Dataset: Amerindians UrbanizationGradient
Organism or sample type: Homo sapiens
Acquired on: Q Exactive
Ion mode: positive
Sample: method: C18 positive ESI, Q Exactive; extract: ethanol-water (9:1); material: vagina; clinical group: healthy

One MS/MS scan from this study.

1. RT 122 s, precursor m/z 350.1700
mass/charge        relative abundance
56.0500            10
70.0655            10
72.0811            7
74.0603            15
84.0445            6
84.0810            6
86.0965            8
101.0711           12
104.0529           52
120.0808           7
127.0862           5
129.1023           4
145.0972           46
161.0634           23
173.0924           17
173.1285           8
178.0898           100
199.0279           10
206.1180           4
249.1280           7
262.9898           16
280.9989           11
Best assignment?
Best ion formula, uncertain: C17H24N3O5+. This scan alone may not settle the call. Some main peaks are unassigned, so the spectrum may be mixed.
